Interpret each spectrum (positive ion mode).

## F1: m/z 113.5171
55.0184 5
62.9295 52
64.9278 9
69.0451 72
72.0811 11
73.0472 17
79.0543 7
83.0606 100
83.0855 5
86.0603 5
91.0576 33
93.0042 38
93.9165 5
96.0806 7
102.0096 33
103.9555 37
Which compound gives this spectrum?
No confident match or formula. RT = 12.7 min

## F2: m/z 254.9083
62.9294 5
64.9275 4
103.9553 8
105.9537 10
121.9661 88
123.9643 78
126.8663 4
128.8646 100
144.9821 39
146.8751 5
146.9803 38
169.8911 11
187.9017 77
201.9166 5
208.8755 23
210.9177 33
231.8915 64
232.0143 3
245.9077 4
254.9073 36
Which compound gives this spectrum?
Likely inorganic or metal-containing ion. Confidence 0.80. RT = 12.8 min

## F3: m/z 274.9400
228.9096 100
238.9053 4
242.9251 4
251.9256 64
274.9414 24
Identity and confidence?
Likely inorganic or metal-containing ion. Confidence 0.80. RT = 12.9 min

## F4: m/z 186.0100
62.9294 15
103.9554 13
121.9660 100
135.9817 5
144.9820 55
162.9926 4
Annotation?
Likely inorganic or metal-containing ion. Confidence 0.80. RT = 13.2 min

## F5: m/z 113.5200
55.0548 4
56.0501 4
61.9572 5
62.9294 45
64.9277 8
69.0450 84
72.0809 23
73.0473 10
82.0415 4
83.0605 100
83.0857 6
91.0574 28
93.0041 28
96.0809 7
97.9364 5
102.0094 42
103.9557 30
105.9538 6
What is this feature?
Not annotated. RT = 13.4 min

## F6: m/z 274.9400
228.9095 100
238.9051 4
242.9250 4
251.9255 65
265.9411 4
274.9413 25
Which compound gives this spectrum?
Likely inorganic or metal-containing ion. Confidence 0.80. RT = 13.6 min

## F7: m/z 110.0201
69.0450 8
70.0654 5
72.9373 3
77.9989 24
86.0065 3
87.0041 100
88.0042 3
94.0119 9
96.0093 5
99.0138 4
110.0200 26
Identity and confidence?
No annotation. RT = 13.8 min

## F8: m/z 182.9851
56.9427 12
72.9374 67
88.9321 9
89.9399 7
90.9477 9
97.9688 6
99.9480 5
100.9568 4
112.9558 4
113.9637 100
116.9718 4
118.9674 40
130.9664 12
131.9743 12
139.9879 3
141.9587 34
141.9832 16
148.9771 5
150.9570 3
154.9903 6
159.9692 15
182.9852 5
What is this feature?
Likely inorganic or metal-containing ion. Confidence 0.80. RT = 13.9 min

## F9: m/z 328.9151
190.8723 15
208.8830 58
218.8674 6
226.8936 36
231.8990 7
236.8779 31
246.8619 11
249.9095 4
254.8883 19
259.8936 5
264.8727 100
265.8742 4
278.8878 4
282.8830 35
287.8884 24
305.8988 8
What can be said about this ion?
Likely inorganic or metal-containing ion. Confidence 0.80. RT = 13.9 min

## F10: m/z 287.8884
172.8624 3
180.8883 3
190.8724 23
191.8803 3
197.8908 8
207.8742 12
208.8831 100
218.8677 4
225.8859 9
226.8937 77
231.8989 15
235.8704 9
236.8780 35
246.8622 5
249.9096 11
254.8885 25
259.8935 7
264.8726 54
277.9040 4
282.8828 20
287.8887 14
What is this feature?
Likely inorganic or metal-containing ion. Confidence 0.80. RT = 13.9 min

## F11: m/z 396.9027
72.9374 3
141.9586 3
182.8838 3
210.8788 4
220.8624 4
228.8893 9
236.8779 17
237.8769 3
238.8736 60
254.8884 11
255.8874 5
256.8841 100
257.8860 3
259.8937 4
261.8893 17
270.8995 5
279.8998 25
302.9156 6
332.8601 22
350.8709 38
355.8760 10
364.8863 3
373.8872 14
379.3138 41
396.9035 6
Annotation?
Likely inorganic or metal-containing ion. Confidence 0.80. RT = 13.9 min

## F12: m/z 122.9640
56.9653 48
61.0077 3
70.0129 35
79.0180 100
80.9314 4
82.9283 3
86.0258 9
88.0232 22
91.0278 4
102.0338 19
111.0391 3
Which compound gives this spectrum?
Not annotated. RT = 14.0 min

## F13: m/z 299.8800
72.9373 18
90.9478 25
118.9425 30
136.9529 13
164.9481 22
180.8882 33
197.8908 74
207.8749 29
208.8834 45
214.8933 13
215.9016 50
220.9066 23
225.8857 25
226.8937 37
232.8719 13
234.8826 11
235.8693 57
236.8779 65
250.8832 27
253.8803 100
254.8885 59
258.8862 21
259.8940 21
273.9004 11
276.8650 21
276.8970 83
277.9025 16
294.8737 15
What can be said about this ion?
Likely inorganic or metal-containing ion. Confidence 0.80. RT = 14.0 min

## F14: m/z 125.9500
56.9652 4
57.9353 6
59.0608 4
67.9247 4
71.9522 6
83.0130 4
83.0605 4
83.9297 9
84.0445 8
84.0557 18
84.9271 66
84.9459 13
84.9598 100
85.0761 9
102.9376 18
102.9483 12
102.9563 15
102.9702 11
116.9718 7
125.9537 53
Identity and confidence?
Likely inorganic or metal-containing ion. Confidence 0.65. RT = 14.0 min

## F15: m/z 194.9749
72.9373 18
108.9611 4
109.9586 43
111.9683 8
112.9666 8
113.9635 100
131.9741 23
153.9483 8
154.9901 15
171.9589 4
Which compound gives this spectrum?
Likely inorganic or metal-containing ion. Confidence 0.80. RT = 14.0 min

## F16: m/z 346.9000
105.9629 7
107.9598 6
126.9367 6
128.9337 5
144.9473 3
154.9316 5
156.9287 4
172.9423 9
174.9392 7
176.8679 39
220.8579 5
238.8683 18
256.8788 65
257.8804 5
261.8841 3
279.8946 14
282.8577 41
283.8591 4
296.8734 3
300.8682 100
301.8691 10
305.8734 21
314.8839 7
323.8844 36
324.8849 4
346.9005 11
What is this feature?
Likely inorganic or metal-containing ion. Confidence 0.80. RT = 14.0 min

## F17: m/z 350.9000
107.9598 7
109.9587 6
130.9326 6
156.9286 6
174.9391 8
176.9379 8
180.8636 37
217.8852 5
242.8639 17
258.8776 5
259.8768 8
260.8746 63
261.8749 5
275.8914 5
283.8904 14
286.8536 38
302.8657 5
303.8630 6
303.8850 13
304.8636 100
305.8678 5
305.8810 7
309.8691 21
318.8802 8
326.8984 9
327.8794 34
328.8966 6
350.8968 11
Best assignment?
Likely inorganic or metal-containing ion. Confidence 0.80. RT = 14.0 min

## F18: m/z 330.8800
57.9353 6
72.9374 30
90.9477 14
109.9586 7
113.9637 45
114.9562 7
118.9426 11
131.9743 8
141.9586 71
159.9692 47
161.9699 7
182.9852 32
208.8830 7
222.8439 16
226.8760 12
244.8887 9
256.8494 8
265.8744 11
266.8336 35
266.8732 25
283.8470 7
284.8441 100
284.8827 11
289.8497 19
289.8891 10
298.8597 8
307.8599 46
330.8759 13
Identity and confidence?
Likely inorganic or metal-containing ion. Confidence 0.80. RT = 14.0 min

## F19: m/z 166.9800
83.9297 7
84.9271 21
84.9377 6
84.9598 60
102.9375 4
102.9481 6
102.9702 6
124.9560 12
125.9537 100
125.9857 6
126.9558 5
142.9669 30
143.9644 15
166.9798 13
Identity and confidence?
Likely inorganic or metal-containing ion. Confidence 0.80. RT = 14.0 min

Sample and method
Instrument: Q Exactive
Method: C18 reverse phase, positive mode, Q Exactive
Run type: blank
Dataset: ONR Primary - plasma
